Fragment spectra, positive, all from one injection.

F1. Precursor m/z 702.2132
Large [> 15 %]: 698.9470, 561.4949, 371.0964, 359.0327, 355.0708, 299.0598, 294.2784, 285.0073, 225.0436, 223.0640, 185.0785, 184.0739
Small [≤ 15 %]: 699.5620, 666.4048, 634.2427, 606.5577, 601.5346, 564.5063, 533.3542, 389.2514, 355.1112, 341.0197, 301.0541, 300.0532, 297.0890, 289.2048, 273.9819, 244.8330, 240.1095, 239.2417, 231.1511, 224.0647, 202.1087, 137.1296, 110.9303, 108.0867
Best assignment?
Reads as siloxane background ion. This scan alone may not settle the call. Confidence 0.93. tR 604 s.

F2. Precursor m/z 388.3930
Large [> 15 %]: 388.3969 [C27H50N+ (precursor)], 297.3341, 296.3296 [C20H42N+ (loss of C7H8)], 147.1674, 106.0776, 105.0718, 91.0542 [C7H7+]
Small [≤ 15 %]: 386.3769, 386.3389, 372.3166, 369.2315, 342.1844, 341.2349, 338.1647, 333.1498, 328.0752, 324.1409, 298.3354, 296.8575, 287.0048, 281.1717, 255.1539, 219.2201, 192.1430, 185.8902, 160.1201, 145.0553, 138.0879, 136.1095, 135.0448, 121.0323, 118.0829, 116.9795, 109.0996, 107.0867 [C8H11+], 98.9848
Annotation?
[M]+ of C27H50N; a weak lead is N-Benzyldimethylstearyl ammonium, CCCCCCCCCCCCCCCCCC[N+](C)(C)Cc1ccccc1 or something close to it. Confidence 0.61. tR 574 s.
Possible structures for C27H50N [M]+ (probability): N-Benzyldimethylstearyl ammonium, CCCCCCCCCCCCCCCCCC[N+](C)(C)Cc1ccccc1: 0.61; benzyl-methyl-octyl-undecylazanium, CCCCCCCCCCC[N+](C)(CCCCCCCC)Cc1ccccc1: 0.04; other: 0.35

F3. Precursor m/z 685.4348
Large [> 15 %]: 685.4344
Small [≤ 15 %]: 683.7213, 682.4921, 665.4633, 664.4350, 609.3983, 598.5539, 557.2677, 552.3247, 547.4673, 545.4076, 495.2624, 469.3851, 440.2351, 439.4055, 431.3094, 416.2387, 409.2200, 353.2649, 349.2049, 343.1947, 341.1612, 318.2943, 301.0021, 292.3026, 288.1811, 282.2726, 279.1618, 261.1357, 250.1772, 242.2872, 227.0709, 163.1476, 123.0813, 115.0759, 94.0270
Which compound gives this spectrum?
Ion formula probably C42H63NaO4P+. Another ion of the same compound would help confirm this. tR 538 s.

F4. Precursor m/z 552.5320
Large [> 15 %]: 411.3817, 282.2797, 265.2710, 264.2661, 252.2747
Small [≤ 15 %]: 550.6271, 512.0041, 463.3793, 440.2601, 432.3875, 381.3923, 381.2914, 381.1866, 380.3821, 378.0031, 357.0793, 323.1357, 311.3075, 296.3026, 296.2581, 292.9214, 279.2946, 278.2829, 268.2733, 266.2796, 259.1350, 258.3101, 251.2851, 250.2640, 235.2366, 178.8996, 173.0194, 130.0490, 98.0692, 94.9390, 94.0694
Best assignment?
Ion formula probably C35H70NO3+. tR 557 s.

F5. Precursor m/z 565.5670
Large [> 15 %]: 562.6540, 521.3939, 327.3411, 312.3246 [C20H42NO+], 311.3304 [C21H43O+], 310.3102 [C20H40NO+], 309.3249 [C20H41N2+], 299.3059 [C18H39N2O+], 282.2801 [C18H36NO+], 281.2971 [C18H37N2+], 269.1174, 265.2638 [C17H33N2+], 264.2687 [C18H34N+], 184.8888, 180.0662, 174.8313, 97.1012 [C7H13+], 91.9130
Small [≤ 15 %]: 563.3875, 521.2487, 411.3140, 379.0089, 339.3244 [C22H43O2+], 322.2504, 314.9449, 302.2071, 268.0456, 266.2781, 222.1613, 217.0388, 206.0673, 162.9116, 161.1404, 137.1319 [C10H17+], 110.0943, 89.0728
Best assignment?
Ion formula probably C36H73N2O2+. Confidence 0.60. tR 599 s.
Possible structures for C36H72N2O2 [M+H]+ (probability): N-[2-(hexadecanoylamino)ethyl]octadecanamide, CCCCCCCCCCCCCCCCCC(=O)NCCNC(=O)CCCCCCCCCCCCCCC: 0.20; N-[4-(hexadecanoylamino)butyl]hexadecanamide, CCCCCCCCCCCCCCCC(=O)NCCCCNC(=O)CCCCCCCCCCCCCCC: 0.06; other: 0.74

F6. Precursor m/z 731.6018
Large [> 15 %]: 591.5350, 184.0730 [C5H15NO4P+]
Small [≤ 15 %]: 729.5176, 688.4389, 687.4327, 686.4384, 674.2264, 592.5322, 590.5382, 589.5432, 577.5248, 575.4993, 503.3016, 406.2815, 373.1220, 355.2821, 326.2734, 285.1888, 275.1442, 264.2737, 261.9199, 261.1677, 253.1033, 245.1313, 239.2361 [C16H31O+], 221.1075, 209.1949, 203.1299, 185.0840, 164.9016, 133.0814, 131.0301, 115.1164, 98.9886, 97.1011 [C7H13+], 84.0666
Identity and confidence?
The ion is C41H84N2O6P+. This scan alone may not settle the call. Confidence 0.91. tR 554 s.

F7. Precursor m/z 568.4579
Large [> 15 %]: 369.3514, 368.3507 [C23H46NO2+], 311.2952 [C20H39O2+], 123.1176 [C9H15+], 102.0892
Small [≤ 15 %]: 532.3583, 529.3493, 479.3911 [C33H51O2+ (loss of H11NO4)], 478.2384, 451.4336, 422.3978 [C27H52NO2+ (loss of C6H10O4)], 394.4257, 391.0457, 384.3527, 381.2918, 370.3554, 359.3633, 337.0033, 327.2296, 322.2754 [C20H36NO2+], 312.2976, 282.2828, 264.2708 [C18H34N+], 256.1170 [C12H18NO5+], 255.0111, 240.1526, 240.0817, 239.0941, 229.9256, 184.0767 [C12H10NO+], 120.0829, 109.1038, 103.0968, 95.0902, 89.0616, 87.0434 [C4H7O2+]
Which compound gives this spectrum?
Ion formula probably C33H62NO6+. This scan alone may not settle the call. Confidence 0.69. tR 510 s.

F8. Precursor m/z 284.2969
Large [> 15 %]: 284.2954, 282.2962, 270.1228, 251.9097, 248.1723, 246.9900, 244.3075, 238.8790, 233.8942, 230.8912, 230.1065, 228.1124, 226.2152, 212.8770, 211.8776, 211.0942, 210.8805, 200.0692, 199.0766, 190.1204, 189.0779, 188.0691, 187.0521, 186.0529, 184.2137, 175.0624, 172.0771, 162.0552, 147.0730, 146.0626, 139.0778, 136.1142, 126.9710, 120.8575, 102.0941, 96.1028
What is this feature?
Ion formula probably C18H38NO+. This scan alone may not settle the call. Some main peaks are unassigned, so the spectrum may be mixed. tR 603 s.

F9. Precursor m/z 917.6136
Large [> 15 %]: 749.4208 [C44H61O10+ (loss of C12H24)], 731.4132 [C44H59O9+ (loss of C12H26O)], 693.3597 [C40H53O10+], 638.3086, 637.3029 [C36H45O10+], 620.2974, 583.3554, 581.2390 [C32H37O10+], 564.2314, 563.2303 [C32H35O9+], 528.3088, 527.2976 [C31H43O7+], 472.2417, 471.2360, 415.1746 [C23H27O7+], 261.1743, 260.1702, 259.1685 [C17H23O2+]
Small [≤ 15 %]: 788.5110, 732.4143, 719.5071 [C42H71O9+ (loss of C14H14O)], 639.4305 [C39H59O7+], 639.3285, 619.2950 [C36H43O9+], 583.4573 [C34H63O7+], 583.2213, 582.2410, 580.8482, 551.4454 [C37H59O3+], 529.3027, 489.2494 [C27H37O8+], 434.2206, 351.6795, 283.9985, 219.1729 [C15H23O+], 149.0602 [C9H9O2+]
Annotation?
[M+H]+ of C56H84O10; best candidate, uncertain: CC(C)(C)c1cc(CCC(=O)OCC(CO)(COC(=O)CCc2cc(C(C)(C)C)c(O)c(C(C)(C)C)c2)COC(=O)CCc2cc(C(C)(C)C)c(O)c(C(C)(C)C)c2)cc(C(C)(C)C)c1O. Confidence 0.69. tR 606 s.
Possible structures for C56H84O10 [M+H]+ (probability): CC(C)(C)c1cc(CCC(=O)OCC(CO)(COC(=O)CCc2cc(C(C)(C)C)c(O)c(C(C)(C)C)c2)COC(=O)CCc2cc(C(C)(C)C)c(O)c(C(C)(C)C)c2)cc(C(C)(C)C)c1O: 0.69; other: 0.31

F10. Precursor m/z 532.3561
Large [> 15 %]: 515.3263 [C31H48O4P+ (loss of NH3)], 459.2631 [C27H40O4P+ (loss of C4H11N)], 404.2062, 403.2036 [C23H32O4P+ (loss of C8H19N)], 348.1414, 347.1391 [C19H24O4P+ (loss of C12H27N)], 291.0756, 197.0350 [C9H10O3P+]
Small [≤ 15 %]: 516.3180, 501.1550, 495.2716, 487.4021, 484.2780, 460.2667, 403.2714, 385.1883, 363.1604, 349.1531, 316.0394, 309.1545, 282.2794 [C18H36NO+], 279.0956, 271.1201, 264.2763, 252.1653, 233.9702, 221.1551, 219.0965, 215.0549, 168.9958, 163.0588, 141.1272 [C9H17O+], 125.1297, 123.1188, 107.0867 [C8H11+], 80.9485
Annotation?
Ion formula probably C31H51NO4P+. Another ion of the same compound would help confirm this. Confidence 0.70. tR 574 s.

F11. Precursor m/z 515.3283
Large [> 15 %]: 404.2078, 403.2032 [C23H32O4P+ (loss of C8H16)], 347.1408 [C19H24O4P+ (loss of C12H24)], 291.0757 [C15H16O4P+], 197.0402
Small [≤ 15 %]: 478.3382, 460.2748, 459.2686 [C27H40O4P+ (loss of C4H8)], 411.2413, 406.2699, 405.2056, 385.1876, 383.2505, 381.8120, 377.0454, 371.1514, 348.1489, 347.1862, 312.8106, 292.0817, 288.8261, 271.1136 [C20H15O+], 258.2815, 257.2730, 257.0690, 252.8760, 231.0724, 215.1335, 215.0482, 213.1729, 209.1520, 171.8112, 147.1360, 135.0795 [C9H11O+], 124.0868, 95.0844 [C7H11+]
What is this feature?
Likely formula C31H47O4P ([M+H]+, ion C31H48O4P+). Confidence 0.83. tR 572 s.
Possible structures for C31H47O4P [M+H]+ (probability): CC(=O)CP(=O)(Oc1ccc(C(C)(C)C)cc1C(C)(C)C)Oc1ccc(C(C)(C)C)cc1C(C)(C)C (in silico): 0.06; CC(C)(C)c1cc2c(c(C(C)(C)C)c1)OP(=O)(O)Oc1c(cc(C(C)(C)C)cc1C(C)(C)C)CCC2: 0.06; other: 0.88

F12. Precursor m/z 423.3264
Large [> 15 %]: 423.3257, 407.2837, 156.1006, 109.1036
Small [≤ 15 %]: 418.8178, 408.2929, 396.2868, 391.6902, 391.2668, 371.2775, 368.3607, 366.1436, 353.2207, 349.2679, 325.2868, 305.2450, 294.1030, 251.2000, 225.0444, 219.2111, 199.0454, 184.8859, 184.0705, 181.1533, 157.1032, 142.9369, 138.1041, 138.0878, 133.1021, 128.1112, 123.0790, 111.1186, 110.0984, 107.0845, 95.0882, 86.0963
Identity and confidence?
By mass alone: 133.1021 C10H13+, 86.0963 C5H12N+. tR 613 s.

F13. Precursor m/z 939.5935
Large [> 15 %]: 939.5921 [C56H84NaO10+ (precursor)], 937.5753, 923.6373, 875.0685, 861.6894, 774.5407, 769.6249, 769.5455 [C50H73O6+ (loss of C6H11NaO4)], 763.4388, 751.4293, 743.5609, 733.4376 [C44H61O9+], 732.4097, 689.4457 [C43H61O7+], 628.5181, 627.5093, 620.3964, 613.4889, 609.3453 [C36H49O8+], 584.3749, 564.5273, 532.3764, 528.3043, 517.3483, 472.2449, 361.0382, 276.1594, 222.1494, 157.1258, 149.0591 [C9H9O2+], 145.0887
Small [≤ 15 %]: 695.3879 [C42H56NaO7+], 638.3072, 584.3173, 336.7769, 305.9819
Which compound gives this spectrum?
Ion formula probably C56H84NaO10+. Another ion of the same compound would help confirm this. Confidence 0.81. tR 607 s.

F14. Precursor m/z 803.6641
Large [> 15 %]: 353.2675, 184.0739 [C5H15NO4P+], 142.9500
Small [≤ 15 %]: 785.6461, 744.5854 [C42H83NO7P+ (loss of C3H9N)], 659.6038, 636.4266, 605.5482, 584.6679, 475.3125, 473.3210, 471.2210, 469.3162, 460.3206 [C24H47NO5P+], 456.2311, 451.2474, 418.1064, 413.2592, 404.3288, 365.2885, 354.2716, 353.8898, 336.1496, 324.9965, 307.1130, 188.1491, 186.0800, 185.0766, 140.9669, 138.9043, 131.0347 [C5H7O4+], 125.0029, 105.9827, 104.1057 [C5H14NO+], 80.9466, 55.9120
Which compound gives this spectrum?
A weak lead: SM 40:1;O3, C45H91N2O7P, [M+H]+. Confidence 0.66. tR 505 s.

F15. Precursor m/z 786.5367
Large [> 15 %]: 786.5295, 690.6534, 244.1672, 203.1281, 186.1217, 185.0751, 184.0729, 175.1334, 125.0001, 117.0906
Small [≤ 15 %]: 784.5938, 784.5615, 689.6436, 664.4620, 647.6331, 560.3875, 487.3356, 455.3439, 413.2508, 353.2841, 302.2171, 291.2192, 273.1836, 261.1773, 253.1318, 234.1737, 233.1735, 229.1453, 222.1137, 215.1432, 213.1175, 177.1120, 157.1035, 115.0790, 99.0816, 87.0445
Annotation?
By mass alone: 99.0816 C6H11O+, 87.0445 C4H7O2+. tR 593 s.

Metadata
Source given for the study: Homo sapiens
MS platform: maXis
Preparation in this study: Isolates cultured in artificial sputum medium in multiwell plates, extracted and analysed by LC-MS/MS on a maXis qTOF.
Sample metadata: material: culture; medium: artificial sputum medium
Dataset: CF Strains ASM Media
Tags: Cystic Fibrosis, isolates, pathogen
